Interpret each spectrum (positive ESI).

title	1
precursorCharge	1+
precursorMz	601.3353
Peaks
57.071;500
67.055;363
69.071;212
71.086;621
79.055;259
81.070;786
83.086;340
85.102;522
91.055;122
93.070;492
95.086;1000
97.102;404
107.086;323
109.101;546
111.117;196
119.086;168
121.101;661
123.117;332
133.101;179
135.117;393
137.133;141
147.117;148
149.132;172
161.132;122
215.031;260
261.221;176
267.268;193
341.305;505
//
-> Tentatively the lipid LPI 18:0 (C27H53O12P, [M+H]+). A better scan would help confirm this. Elutes at 21.5 min.
Fragment ions: 57.071 C4H9+; 67.055 C5H7+; 69.071 C5H9+; 71.086 C5H11+; 79.055 C6H7+; 81.070 C6H9+; 83.086 C6H11+; 85.102 C6H13+; 91.055 C7H7+; 93.070 C7H9+; 95.086 C7H11+; 97.102 C7H13+; 107.086 C8H11+; 109.101 C8H13+; 111.117 C8H15+; 119.086 C9H11+; 121.101 C9H13+; 123.117 C9H15+; 133.101 C10H13+; 135.117 C10H15+; 137.133 C10H17+; 147.117 C11H15+; 149.132 C11H17+; 161.132 C12H17+; 215.031 C5H12O7P+; 261.221 C18H29O+; 267.268 C18H35O+; 341.305 C21H41O3+

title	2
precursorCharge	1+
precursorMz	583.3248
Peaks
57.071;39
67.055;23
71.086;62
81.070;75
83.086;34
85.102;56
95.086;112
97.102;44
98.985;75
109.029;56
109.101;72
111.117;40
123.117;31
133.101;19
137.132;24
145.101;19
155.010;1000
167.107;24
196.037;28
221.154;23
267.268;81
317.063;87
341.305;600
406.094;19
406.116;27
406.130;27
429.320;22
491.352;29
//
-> Tentatively the lipid LPI 18:0 (C27H53O12P, [M+H-H2O]+). Elutes at 21.5 min.
Fragment ions: 71.086 C5H11+; 81.070 C6H9+; 85.102 C6H13+; 95.086 C7H11+; 97.102 C7H13+; 98.985 H4O4P+; 109.029 C6H5O2+; 109.101 C8H13+; 155.010 C3H8O5P+; 267.268 C18H35O+; 317.063 C9H18O10P+; 341.305 C21H41O3+

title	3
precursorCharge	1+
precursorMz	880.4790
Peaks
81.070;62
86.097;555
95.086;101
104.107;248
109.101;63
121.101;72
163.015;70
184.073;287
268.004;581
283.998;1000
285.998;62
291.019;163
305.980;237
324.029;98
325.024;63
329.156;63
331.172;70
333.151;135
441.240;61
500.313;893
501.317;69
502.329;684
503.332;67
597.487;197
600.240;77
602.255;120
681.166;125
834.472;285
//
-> Mass differences fit CH2O2 to 834.472. Small ions: 121.101 C9H13+, 109.101 C8H13+, 104.107 C5H14NO+, 95.086 C7H11+, 86.097 C5H12N+, 81.070 C6H9+. Often a marker: 104.107 (choline); isomers are possible. Formula: undetermined. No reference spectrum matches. Elutes at 21.5 min.

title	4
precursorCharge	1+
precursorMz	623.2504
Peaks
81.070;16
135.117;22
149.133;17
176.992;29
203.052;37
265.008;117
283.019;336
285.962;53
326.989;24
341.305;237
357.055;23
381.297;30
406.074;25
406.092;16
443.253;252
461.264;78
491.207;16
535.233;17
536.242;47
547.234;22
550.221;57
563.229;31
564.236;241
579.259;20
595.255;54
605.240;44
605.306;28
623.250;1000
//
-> Mass differences fit H2O to 605.240, CO to 595.255. Small ions: 149.133 C11H17+, 135.117 C10H15+. Formula: undetermined. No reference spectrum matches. Elutes at 21.5 min.

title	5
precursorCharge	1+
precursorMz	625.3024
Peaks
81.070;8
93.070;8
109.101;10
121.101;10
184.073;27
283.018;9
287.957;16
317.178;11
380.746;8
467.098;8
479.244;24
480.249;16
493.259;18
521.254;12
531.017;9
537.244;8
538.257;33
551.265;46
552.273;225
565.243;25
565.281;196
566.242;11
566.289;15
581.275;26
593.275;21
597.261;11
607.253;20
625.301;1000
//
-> Likely formula C36H40N4O6 ([M+H]+, ion C36H41N4O6+). Elutes at 21.5 min.
Chance of each structure for C36H40N4O6 [M+H]+: COC(=O)CCC1=C(C)c2cc3[nH]c(cc3C)cc3[nH]c(cc4nc(cc1n2)C(CCC(=O)OC)=C4C)c(CCC(=O)OC)c3C (0.09); COC(=O)CCC1=C(C)c2cc3[nH]c(cc4[nH]c(cc5nc(cc1n2)C(CCC(=O)OC)=C5C)c(=C(C)O)c4C)c(=C(C)O)c3C (0.03); other (0.88)
Fragment ions: 109.101 C8H13+; 121.101 C9H13+; 184.073 C9H12O4+•; 480.249 C27H34N3O5+; 521.254 C32H33N4O3+; 538.257 C34H36NO5+; 551.265 C33H35N4O4+; 552.273 C35H38NO5+; 565.243 C33H33N4O5+; 565.281 C34H37N4O4+; 581.275 C34H37N4O5+; 593.275 C35H37N4O5+; 625.301 precursor

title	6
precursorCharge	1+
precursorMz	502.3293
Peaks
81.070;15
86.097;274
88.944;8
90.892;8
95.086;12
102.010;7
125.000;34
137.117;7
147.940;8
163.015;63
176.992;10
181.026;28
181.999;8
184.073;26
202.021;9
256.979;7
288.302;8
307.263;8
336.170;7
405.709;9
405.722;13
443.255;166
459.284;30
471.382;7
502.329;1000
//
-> Probably LPE O-19:1, C24H50NO6P, as [M+Na]+. Another ion of the same compound would help confirm this. Elutes at 21.5 min.
Fragment ions: 81.070 C6H9+; 86.097 C5H12N+; 95.086 C7H11+; 443.255 C21H41NaO6P+; 459.284 C22H45NaO6P+; 502.329 precursor

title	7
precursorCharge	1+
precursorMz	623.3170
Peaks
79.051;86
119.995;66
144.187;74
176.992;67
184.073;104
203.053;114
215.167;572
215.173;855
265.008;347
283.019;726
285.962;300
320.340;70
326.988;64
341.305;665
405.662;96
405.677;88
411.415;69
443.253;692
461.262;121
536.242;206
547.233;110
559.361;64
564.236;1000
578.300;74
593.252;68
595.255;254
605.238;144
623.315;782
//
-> Best ion formula, uncertain: C27H53NaO12P+. Elutes at 21.5 min.

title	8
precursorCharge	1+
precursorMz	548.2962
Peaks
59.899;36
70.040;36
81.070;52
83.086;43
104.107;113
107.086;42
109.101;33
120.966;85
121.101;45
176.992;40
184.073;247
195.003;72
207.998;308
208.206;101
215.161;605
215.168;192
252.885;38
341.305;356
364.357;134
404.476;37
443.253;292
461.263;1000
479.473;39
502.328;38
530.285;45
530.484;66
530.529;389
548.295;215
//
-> Tentatively the lipid LPS 18:0 (C24H48NO9P, [M+Na]+). Elutes at 21.5 min.
Fragment ions: 81.070 C6H9+; 83.086 C6H11+; 104.107 C5H14NO+; 107.086 C8H11+; 121.101 C9H13+; 176.992 C3H7NaO5P+; 195.003 C3H9NaO6P+; 207.998 C3H8NNaO6P+; 208.206 C14H26N+; 215.168 C15H21N+•; 341.305 C21H41O3+; 364.357 C22H47NNaO+; 443.253 C21H41NaO6P+; 461.263 C21H43NaO7P+; 530.285 C24H46NNaO8P+; 548.295 precursor

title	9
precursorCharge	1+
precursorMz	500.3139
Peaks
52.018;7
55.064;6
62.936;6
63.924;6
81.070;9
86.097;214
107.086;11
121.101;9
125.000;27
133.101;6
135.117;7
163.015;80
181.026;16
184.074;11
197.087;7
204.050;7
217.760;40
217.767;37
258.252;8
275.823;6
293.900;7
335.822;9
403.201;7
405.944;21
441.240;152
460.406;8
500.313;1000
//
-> Tentatively the lipid LPC 18:3 (C26H48NO7P, [M+H-H2O]+). Elutes at 21.6 min.
Fragment ions: 81.070 C6H9+; 86.097 C5H12N+; 107.086 C8H11+; 121.101 C9H13+; 125.000 C2H6O4P+; 163.015 C5H8O4P+; 181.026 C5H10O5P+; 184.074 C5H15NO4P+; 441.240 C23H38O6P+; 500.313 precursor

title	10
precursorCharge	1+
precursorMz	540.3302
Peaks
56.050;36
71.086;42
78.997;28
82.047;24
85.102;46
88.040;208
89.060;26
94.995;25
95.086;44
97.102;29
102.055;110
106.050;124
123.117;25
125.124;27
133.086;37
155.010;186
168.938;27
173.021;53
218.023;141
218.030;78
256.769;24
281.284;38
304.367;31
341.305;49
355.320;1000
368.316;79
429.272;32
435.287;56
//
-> Tentatively the lipid LPS 19:0 (C25H50NO9P, [M+H]+). Elutes at 21.6 min.
Fragment ions: 71.086 C5H11+; 85.102 C6H13+; 88.040 C3H6NO2+; 95.086 C7H11+; 102.055 C4H8NO2+; 106.050 C3H8NO3+; 155.010 C3H8O5P+; 173.021 C3H10O6P+; 341.305 C21H41O3+; 355.320 C22H43O3+; 368.316 C22H42NO3+; 435.287 C22H44O6P+

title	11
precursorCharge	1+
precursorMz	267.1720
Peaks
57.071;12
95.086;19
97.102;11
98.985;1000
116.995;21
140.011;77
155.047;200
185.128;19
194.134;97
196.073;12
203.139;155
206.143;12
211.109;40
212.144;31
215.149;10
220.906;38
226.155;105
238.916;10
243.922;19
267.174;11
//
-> Tentatively Tributyl phosphate, CCCCOP(=O)(OCCCC)OCCCC or a related isomer (C12H27O4P, [M+H]+). Elutes at 21.6 min.
Chance of each structure for C12H27O4P [M+H]+: Tributyl phosphate, CCCCOP(=O)(OCCCC)OCCCC (0.29); Triisobutyl phosphate, CC(C)COP(=O)(OCC(C)C)OCC(C)C (0.09); other (0.62)
Fragment ions: 98.985 H4O4P+; 155.047 C4H12O4P+; 211.109 C8H20O4P+; 267.174 precursor

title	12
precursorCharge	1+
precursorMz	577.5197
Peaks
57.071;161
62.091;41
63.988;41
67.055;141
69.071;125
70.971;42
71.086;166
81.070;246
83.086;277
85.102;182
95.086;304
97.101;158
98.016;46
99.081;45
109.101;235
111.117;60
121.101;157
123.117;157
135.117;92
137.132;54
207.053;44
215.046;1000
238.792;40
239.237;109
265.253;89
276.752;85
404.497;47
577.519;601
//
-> The ion is C37H69O4+. Elutes at 21.6 min.
Fragment ions: 57.071 C4H9+; 67.055 C5H7+; 69.071 C5H9+; 71.086 C5H11+; 81.070 C6H9+; 83.086 C6H11+; 85.102 C6H13+; 95.086 C7H11+; 97.101 C7H13+; 99.081 C6H11O+; 109.101 C8H13+; 111.117 C8H15+; 121.101 C9H13+; 123.117 C9H15+; 135.117 C10H15+; 137.132 C10H17+; 239.237 C16H31O+; 265.253 C18H33O+; 577.519 precursor

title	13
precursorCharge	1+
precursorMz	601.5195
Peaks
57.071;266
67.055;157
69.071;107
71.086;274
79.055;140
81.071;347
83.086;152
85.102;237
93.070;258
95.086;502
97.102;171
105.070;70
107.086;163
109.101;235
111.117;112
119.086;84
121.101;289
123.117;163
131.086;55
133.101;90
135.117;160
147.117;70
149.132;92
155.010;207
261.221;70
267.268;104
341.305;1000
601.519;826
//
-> Best ion formula, uncertain: C39H69O4+. Elutes at 21.6 min.
Fragment ions: 57.071 C4H9+; 67.055 C5H7+; 69.071 C5H9+; 71.086 C5H11+; 79.055 C6H7+; 81.071 C6H9+; 83.086 C6H11+; 85.102 C6H13+; 93.070 C7H9+; 95.086 C7H11+; 97.102 C7H13+; 105.070 C8H9+; 107.086 C8H11+; 109.101 C8H13+; 111.117 C8H15+; 119.086 C9H11+; 121.101 C9H13+; 123.117 C9H15+; 131.086 C10H11+; 133.101 C10H13+; 135.117 C10H15+; 147.117 C11H15+; 149.132 C11H17+; 261.221 C18H29O+; 267.268 C18H35O+; 341.305 C21H41O3+; 601.519 precursor

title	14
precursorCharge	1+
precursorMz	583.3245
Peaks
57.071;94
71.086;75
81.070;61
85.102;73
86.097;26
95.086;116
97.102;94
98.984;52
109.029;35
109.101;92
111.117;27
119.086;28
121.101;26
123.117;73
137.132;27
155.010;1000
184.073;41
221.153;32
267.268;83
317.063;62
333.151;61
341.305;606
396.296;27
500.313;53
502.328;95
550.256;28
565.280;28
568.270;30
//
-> Tentatively the lipid LPI 18:0 (C27H53O12P, [M+H-H2O]+). Elutes at 21.6 min.
Fragment ions: 57.071 C4H9+; 71.086 C5H11+; 81.070 C6H9+; 85.102 C6H13+; 95.086 C7H11+; 97.102 C7H13+; 98.984 H4O4P+; 109.101 C8H13+; 123.117 C9H15+; 155.010 C3H8O5P+; 267.268 C18H35O+; 317.063 C9H18O10P+; 341.305 C21H41O3+

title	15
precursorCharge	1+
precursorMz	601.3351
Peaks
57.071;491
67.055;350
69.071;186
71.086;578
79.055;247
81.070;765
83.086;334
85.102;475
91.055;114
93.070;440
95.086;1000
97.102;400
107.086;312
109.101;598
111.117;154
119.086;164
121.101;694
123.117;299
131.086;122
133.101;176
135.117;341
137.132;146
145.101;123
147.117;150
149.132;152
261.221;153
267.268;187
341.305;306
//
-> Tentatively the lipid LPI 18:0 (C27H53O12P, [M+H]+). Another ion of the same compound would help confirm this. Elutes at 21.6 min.
Fragment ions: 57.071 C4H9+; 67.055 C5H7+; 69.071 C5H9+; 71.086 C5H11+; 79.055 C6H7+; 81.070 C6H9+; 83.086 C6H11+; 85.102 C6H13+; 91.055 C7H7+; 93.070 C7H9+; 95.086 C7H11+; 97.102 C7H13+; 107.086 C8H11+; 109.101 C8H13+; 111.117 C8H15+; 119.086 C9H11+; 121.101 C9H13+; 123.117 C9H15+; 131.086 C10H11+; 133.101 C10H13+; 135.117 C10H15+; 137.132 C10H17+; 145.101 C11H13+; 147.117 C11H15+; 149.132 C11H17+; 261.221 C18H29O+; 267.268 C18H35O+; 341.305 C21H41O3+

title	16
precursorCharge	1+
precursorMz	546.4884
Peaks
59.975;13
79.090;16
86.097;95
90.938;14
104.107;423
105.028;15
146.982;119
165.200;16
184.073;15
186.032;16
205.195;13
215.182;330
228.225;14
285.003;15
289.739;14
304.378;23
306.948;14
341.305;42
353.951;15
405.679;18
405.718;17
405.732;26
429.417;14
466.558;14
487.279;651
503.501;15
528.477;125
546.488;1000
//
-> Mass differences fit H2O to 528.477. Small ions: 104.107 C5H14NO+, 86.097 C5H12N+. Often a marker: 104.107 (choline); isomers are possible. Formula: undetermined. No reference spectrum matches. Elutes at 21.6 min.

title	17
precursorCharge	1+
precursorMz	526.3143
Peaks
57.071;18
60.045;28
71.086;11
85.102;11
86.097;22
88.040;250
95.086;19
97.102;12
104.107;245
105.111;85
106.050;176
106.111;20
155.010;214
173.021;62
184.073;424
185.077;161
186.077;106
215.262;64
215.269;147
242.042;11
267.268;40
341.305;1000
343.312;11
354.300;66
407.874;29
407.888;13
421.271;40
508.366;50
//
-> Tentatively the lipid LPS 18:0 (C24H48NO9P, [M+H]+). Elutes at 21.6 min.
Fragment ions: 88.040 C3H6NO2+; 104.107 C5H14NO+; 106.050 C3H8NO3+; 155.010 C3H8O5P+; 173.021 C3H10O6P+; 184.073 C5H15NO4P+; 267.268 C18H35O+; 341.305 C21H41O3+; 354.300 C21H40NO3+; 421.271 C21H42O6P+

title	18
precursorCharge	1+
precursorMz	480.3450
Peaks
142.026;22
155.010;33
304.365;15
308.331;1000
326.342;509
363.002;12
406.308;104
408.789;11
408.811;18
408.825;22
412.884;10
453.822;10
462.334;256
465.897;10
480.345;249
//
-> Probably LPE O-19:1, C24H50NO6P, as [M+H]+. Elutes at 21.6 min.
Fragment ions: 308.331 C21H42N+; 326.342 C21H44NO+; 406.308 C21H45NO4P+; 462.334 C24H49NO5P+; 480.345 precursor

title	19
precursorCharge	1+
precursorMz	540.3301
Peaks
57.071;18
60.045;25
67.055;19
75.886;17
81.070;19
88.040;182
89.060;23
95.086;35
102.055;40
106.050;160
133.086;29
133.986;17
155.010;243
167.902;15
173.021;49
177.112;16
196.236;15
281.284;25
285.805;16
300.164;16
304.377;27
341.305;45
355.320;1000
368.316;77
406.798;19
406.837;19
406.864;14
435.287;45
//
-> Tentatively the lipid LPS 19:0 (C25H50NO9P, [M+H]+). Elutes at 21.7 min.
Fragment ions: 88.040 C3H6NO2+; 106.050 C3H8NO3+; 155.010 C3H8O5P+; 173.021 C3H10O6P+; 341.305 C21H41O3+; 355.320 C22H43O3+; 368.316 C22H42NO3+; 435.287 C22H44O6P+

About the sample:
Organism or sample type: Euploea core
Mass spectrometer: Q Exactive
Study design: Untargeted metabolomics of a gut segment (midgut, MG1) from the butterfly Euploea core.
Title: Euploeacore ECMG1gutsegment untargeted mzxml
Keywords: euploea core
